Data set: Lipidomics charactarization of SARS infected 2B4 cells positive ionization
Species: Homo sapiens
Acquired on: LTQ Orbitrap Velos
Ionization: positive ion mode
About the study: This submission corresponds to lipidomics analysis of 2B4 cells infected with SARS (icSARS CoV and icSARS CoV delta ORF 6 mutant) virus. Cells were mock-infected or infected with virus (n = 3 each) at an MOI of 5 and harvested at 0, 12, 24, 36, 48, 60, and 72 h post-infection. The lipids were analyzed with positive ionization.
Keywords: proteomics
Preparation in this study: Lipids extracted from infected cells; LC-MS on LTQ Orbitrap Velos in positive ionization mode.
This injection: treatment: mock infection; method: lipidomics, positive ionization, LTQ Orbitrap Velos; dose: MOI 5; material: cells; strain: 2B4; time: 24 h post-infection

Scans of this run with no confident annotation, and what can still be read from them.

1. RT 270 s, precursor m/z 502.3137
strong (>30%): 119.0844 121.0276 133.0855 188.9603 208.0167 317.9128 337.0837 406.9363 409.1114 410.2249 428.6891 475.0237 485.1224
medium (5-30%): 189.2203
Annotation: Tentative composition C29H44NO6+. A better scan would help confirm this. Much of the strong signal is not assigned to this ion.

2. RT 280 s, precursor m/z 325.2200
strong (>30%): 103.0749 [C5H11O2+] 133.0852 [C6H13O3+ (loss of C9H20O4)] 147.1008 [C7H15O3+ (loss of C8H18O4)]
medium (5-30%): 101.0593 [C5H9O2+] 151.0714 161.1163 [C8H17O3+ (loss of C7H16O4)] 165.0880 191.1269 [C9H19O4+ (loss of C6H14O3)] 255.1188 269.1287 280.0691 297.0076 309.9608 313.0032
Annotation: Likely formula C15H32O7 ([M+H]+, ion C15H33O7+). Estimated probability 0.75.
Chance of each structure for C15H32O7 [M+H]+: CCOCCOCCOCCOCCOCCOCCOC, p=0.27; COCCOCCOCCCOCCOCCOCCOC (in silico), p=0.05; other, p=0.68

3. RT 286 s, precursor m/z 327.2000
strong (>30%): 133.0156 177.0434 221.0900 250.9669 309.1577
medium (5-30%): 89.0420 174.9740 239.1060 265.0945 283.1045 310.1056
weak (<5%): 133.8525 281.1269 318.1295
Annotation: Composition C14H31O8+; not identified further. A better scan would help confirm this. Much of the strong signal is not assigned to this ion.

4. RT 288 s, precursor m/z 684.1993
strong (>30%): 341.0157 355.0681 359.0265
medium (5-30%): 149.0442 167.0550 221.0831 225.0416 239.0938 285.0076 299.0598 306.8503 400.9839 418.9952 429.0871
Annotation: Reads as siloxane background ion. Estimated probability 0.95.

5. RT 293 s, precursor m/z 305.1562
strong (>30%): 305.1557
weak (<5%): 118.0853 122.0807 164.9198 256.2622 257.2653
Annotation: Tentative composition C12H26NaO7+. This ion alone may not settle the call.

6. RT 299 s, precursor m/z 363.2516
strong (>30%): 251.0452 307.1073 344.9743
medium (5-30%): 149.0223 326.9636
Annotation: Tentative composition C22H35O4+. Much of the strong signal is not assigned to this ion.

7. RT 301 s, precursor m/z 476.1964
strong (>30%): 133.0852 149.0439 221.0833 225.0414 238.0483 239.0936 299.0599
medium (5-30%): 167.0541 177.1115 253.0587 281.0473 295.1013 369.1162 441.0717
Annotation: Small ions: 149.0439 C5H9O5+, 133.0852 C6H13O3+. No confident formula. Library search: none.

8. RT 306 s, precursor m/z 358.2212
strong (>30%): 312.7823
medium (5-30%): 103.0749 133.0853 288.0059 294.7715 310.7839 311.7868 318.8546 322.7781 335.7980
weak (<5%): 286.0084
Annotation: Small ions: 133.0853 C6H13O3+, 103.0749 C5H11O2+. No confident formula. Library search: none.

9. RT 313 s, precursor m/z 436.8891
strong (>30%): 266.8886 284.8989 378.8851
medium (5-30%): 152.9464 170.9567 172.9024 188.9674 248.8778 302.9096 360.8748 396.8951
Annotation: Reads as inorganic or metal-containing ion. Estimated probability 0.80.

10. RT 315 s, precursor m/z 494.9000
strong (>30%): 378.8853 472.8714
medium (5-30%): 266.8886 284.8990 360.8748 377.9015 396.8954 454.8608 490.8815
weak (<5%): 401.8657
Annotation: Reads as inorganic or metal-containing ion. Estimated probability 0.80.

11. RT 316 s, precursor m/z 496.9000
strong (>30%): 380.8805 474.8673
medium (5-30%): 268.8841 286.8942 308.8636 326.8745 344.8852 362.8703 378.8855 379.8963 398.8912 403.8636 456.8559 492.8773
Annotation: Reads as inorganic or metal-containing ion. Estimated probability 0.80.

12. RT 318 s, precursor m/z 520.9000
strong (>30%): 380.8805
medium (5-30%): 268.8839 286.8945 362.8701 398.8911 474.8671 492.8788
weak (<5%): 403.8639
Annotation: Reads as inorganic or metal-containing ion. Estimated probability 0.80.

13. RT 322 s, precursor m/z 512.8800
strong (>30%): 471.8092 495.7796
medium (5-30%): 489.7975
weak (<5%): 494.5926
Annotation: Reads as inorganic or metal-containing ion. Estimated probability 0.65.

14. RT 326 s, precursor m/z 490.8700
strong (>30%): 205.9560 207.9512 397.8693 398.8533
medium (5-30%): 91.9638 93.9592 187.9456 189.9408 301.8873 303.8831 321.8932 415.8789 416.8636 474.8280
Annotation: Reads as inorganic or metal-containing ion. Estimated probability 0.80.

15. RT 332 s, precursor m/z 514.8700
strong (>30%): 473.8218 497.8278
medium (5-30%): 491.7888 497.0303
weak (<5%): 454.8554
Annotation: Reads as inorganic or metal-containing ion. Estimated probability 0.65.
